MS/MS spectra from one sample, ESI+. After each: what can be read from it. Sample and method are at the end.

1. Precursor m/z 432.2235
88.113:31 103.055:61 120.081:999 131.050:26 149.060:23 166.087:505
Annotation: Formula candidates: C20H34NO9+, score 0.88. If right, neutral C20H30O9, [M+NH4]+. Under C20H34NO9+: fragment formulas: 166.087 C9H12NO2+, 103.055 C8H7+. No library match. Energy setting: 27.5.

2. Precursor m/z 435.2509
55.055:163[C4H7+] 57.034:90[C3H5O+] 67.055:342[C5H7+] 69.071:173[C5H9+] 79.055:108[C6H7+] 81.071:425[C6H9+] 83.086:133[C6H11+] 91.055:78[C7H7+] 93.070:110[C7H9+] 95.086:357[C7H11+] 98.985:496[H4O4P+] 107.086:68[C8H11+] 109.102:157[C8H13+] 155.010:195[C3H8O5P+] 173.021:81[C3H10O6P+] 245.226:90 263.237:229[C18H31O+] 337.274:999[C21H37O3+]
Annotation: Tentatively the lipid LPA 18:2 (C21H39O7P, [M+H]+). Energy setting: 27.5.

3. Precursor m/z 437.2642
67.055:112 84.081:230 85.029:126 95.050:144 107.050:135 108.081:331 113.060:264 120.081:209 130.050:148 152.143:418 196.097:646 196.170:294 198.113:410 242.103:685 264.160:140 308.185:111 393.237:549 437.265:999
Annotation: Small ions: 152.143 C10H18N+, 130.050 C5H8NO3+, 120.081 C8H10N+, 113.060 C6H9O2+, 108.081 C7H10N+, 107.050 C7H7O+, 95.050 C6H7O+, 85.029 C4H5O2+, 84.081 C5H10N+. No formula scored well. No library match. Energy setting: 27.5.

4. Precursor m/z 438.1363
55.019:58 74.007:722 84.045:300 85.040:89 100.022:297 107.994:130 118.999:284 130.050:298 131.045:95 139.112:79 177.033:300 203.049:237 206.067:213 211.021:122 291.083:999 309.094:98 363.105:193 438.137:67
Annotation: Neutral losses: C2H5NO2 to 363.105. Small ions: 139.112 C9H15O+, 130.050 C5H8NO3+, 85.040 C3H5N2O+, 84.045 C4H6NO+. Formula candidates: C16H28N3O7S2+, score 0.27. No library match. Energy setting: 27.5.

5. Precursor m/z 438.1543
76.022:206[C2H6NS+] 84.045:844[C4H6NO+] 85.011:307[C4H5S+] 86.007:331[C3H4NS+] 86.991:665[C3H3OS+] 102.038:179[C4H8NS+] 112.022:287[C5H6NS+] 116.017:242[C4H6NOS+] 130.050:310[C5H8NO3+] 142.032:230[C6H8NOS+] 143.028:288[C5H7N2OS+] 181.086:343[C10H13O3+] 189.033:999 192.078:175[C9H10N3O2+] 215.048:479[C8H11N2O3S+] 233.059:181 241.107:340[C12H17O5+] 291.101:340[C11H19N2O5S+]
Annotation: Ion C16H28N3O9S+, likely [M+H]+ of C16H27N3O9S; structure open. Energy setting: 27.5.

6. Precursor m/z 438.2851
57.070:39[C4H9+] 67.054:20 70.065:119[C4H8N+] 79.055:26[C6H7+] 81.070:15 88.076:163[C4H10NO+] 102.092:113[C5H12NO+] 103.055:39[C8H7+] 107.050:17 149.024:430[C8H5O3+] 193.050:438[C10H9O4+] 228.232:407[C14H30NO+] 237.076:581[C12H13O5+] 272.201:27[C18H26NO+] 290.212:18 332.112:21 420.252:26 438.286:999[precursor]
Annotation: Ion formula probably C24H40NO6+. Energy setting: 27.5.

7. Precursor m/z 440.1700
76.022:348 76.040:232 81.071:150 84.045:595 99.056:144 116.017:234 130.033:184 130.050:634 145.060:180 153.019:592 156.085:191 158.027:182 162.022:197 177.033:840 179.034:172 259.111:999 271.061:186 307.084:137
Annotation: Formula candidates: C16H30N3O9S+, score 0.52. Under C16H30N3O9S+: main product ions: 307.084 C12H19O7S+, 271.061 C7H15N2O7S+, 259.111 C11H19N2O3S+, 179.034 C9H7O4+, 162.022 C5H8NO3S+, 158.027 C6H8NO2S+, 156.085 C8H14NS+, 153.019 C7H5O4+, 145.060 C5H9N2O3+, 130.050 C5H8NO3+, 130.033 C5H8NOS+, 116.017 C4H6NOS+, 99.056 C4H7N2O+, 84.045 C4H6NO+, 81.071 C6H9+, 76.040 C2H6NO2+, 76.022 C2H6NS+. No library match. Energy setting: 27.5.

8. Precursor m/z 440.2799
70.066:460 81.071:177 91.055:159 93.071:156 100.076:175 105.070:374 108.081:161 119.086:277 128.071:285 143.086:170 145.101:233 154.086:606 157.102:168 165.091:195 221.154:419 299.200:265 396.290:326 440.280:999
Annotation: Neutral losses: CO2 to 396.290. Small ions: 157.102 C12H13+, 154.086 C8H12NO2+, 145.101 C11H13+, 143.086 C11H11+, 128.071 C6H10NO2+, 119.086 C9H11+, 108.081 C7H10N+, 105.070 C8H9+, 100.076 C5H10NO+, 93.071 C7H9+, 91.055 C7H7+, 81.071 C6H9+. No formula scored well. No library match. Energy setting: 27.5.

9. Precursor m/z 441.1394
57.034:198[C3H5O+] 61.029:30 69.034:83[C4H5O+] 71.087:30 81.034:45[C5H5O+] 85.029:263[C4H5O2+] 97.029:93[C5H5O2+] 100.113:50 127.039:45[C6H7O3+] 145.050:44[C6H9O4+] 170.154:94 182.155:53 198.149:64 205.050:57[C11H9O4+] 210.149:67 223.060:698[C11H11O5+] 279.086:999[C14H15O6+] 424.318:44
Annotation: Ion C20H25O11+, likely [M+H]+ of C20H24O11; structure open. Energy setting: 27.5.

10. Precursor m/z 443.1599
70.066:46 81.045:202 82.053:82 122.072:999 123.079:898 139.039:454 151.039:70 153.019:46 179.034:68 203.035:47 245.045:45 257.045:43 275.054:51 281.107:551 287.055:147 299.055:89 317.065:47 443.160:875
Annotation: Neutral losses: C6H10O5 to 281.107. Small ions: 139.039 C7H7O3+, 122.072 C6H8N3+, 81.045 C4H5N2+. Formula candidates: C18H27N4O7S+, score 0.18. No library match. Energy setting: 27.5.

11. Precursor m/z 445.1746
72.082:155[C4H10N+] 84.045:77[C4H6NO+] 86.097:123[C5H12N+] 122.060:62[C7H8NO+] 130.050:33 137.084:348[C8H11NO+•] 138.091:80[C8H12NO+] 152.053:55[C8H10NS+] 170.064:999[C8H12NOS+] 171.149:56[C9H19N2O+] 177.033:56 196.079:97[C10H14NOS+] 199.145:45[C10H19N2O2+] 224.074:135[C11H14NO2S+] 231.043:59[C8H11N2O4S+] 241.101:68[C11H17N2O2S+] 247.129:52[C10H19N2O5+] 316.133:115[C13H22N3O4S+]
Annotation: Ion C18H29N4O7S+, likely [M+H]+ of C18H28N4O7S; structure open. Energy setting: 27.5.
Chance of each structure for C18H28N4O7S [M+H]+: NC(CCC(=O)NC(CSC1CCN2CC=C(CO)C12)C(=O)NCC(=O)O)C(=O)O: 0.20; other: 0.80

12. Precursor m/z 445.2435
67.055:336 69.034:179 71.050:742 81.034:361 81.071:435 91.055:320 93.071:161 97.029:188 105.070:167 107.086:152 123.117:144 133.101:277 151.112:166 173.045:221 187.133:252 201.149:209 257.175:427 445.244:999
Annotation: Formula candidates: C22H37O9+, score 0.68. If right, neutral C22H36O9, [M+H]+. Under C22H37O9+: assigned ions: 257.175 C14H25O4+, 201.149 C11H21O3+, 187.133 C10H19O3+, 173.045 C7H9O5+, 151.112 C10H15O+, 133.101 C10H13+, 123.117 C9H15+, 107.086 C8H11+, 105.070 C8H9+, 97.029 C5H5O2+, 93.071 C7H9+, 91.055 C7H7+, 81.071 C6H9+, 81.034 C5H5O+, 71.050 C4H7O+, 69.034 C4H5O+, 67.055 C5H7+. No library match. Energy setting: 27.5.

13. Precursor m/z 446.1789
123.044:76[C7H7O2+] 132.045:108[C8H6NO+] 159.092:45[C10H11N2+] 176.058:57 191.082:38 212.985:30 249.124:27 252.980:64 254.103:37 257.104:999 261.098:55[C12H13N4O3+] 270.990:39 282.099:534 286.094:92[C13H12N5O3+] 293.113:36 299.126:43 300.110:48[C14H14N5O3+] 446.179:853[precursor]
Annotation: Likely Tetrahydrofolic acid, Nc1nc2c(c(=O)[nH]1)NC(CNc1ccc(C(=O)NC(CCC(=O)O)C(=O)O)cc1)CN2 (C19H23N7O6, [M+H]+). Likely class: Carboxylic acids and derivatives. Energy setting: 27.5.
Chance of each structure for C19H23N7O6 [M+H]+: Tetrahydrofolic acid, Nc1nc2c(c(=O)[nH]1)NC(CNc1ccc(C(=O)NC(CCC(=O)O)C(=O)O)cc1)CN2: 0.71; other: 0.29

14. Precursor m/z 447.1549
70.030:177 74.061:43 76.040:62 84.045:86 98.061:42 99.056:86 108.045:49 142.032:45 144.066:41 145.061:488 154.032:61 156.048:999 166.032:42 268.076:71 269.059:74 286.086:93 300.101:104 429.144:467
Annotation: Neutral losses: H2O to 429.144. Formula candidates: C17H27N4O8S+, score 0.63. If right, neutral C17H26N4O8S, [M+H]+. Under C17H27N4O8S+: fragment formulas: 429.144 C17H25N4O7S+, 300.101 C12H18N3O4S+, 286.086 C11H16N3O4S+, 269.059 C11H13N2O4S+, 268.076 C11H14N3O3S+, 166.032 C8H8NOS+, 156.048 C7H10NOS+, 154.032 C7H8NOS+, 145.061 C5H9N2O3+, 144.066 C6H10NO3+, 142.032 C6H8NOS+, 108.045 C6H6NO+, 99.056 C4H7N2O+, 98.061 C5H8NO+, 84.045 C4H6NO+, 76.040 C2H6NO2+, 74.061 C3H8NO+, 70.030 C3H4NO+. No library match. Energy setting: 27.5.

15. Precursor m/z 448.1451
69.034:92[C4H5O+] 70.066:51 81.034:58[C5H5O+] 85.029:324[C4H5O2+] 97.029:101[C5H5O2+] 127.039:72[C6H7O3+] 132.044:72 145.050:128[C6H9O4+] 147.044:53[C9H7O2+] 151.039:53[C8H7O3+] 169.050:107[C8H9O4+] 179.034:142[C9H7O4+] 197.045:999[C9H9O5+] 202.098:53 259.119:278[C12H19O6+] 301.085:57 302.125:102[C13H20NO7+] 359.097:100[C15H19O10+]
Annotation: Ion formula probably C18H26NO12+. Energy setting: 27.5.

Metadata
Species named by the depositors: Pleuropterus multiflorus
Mass spectrometer: Q Exactive
Data set: Reference metabolome of Pleuropterus multiflorus, several tissues, redundant spectra removed
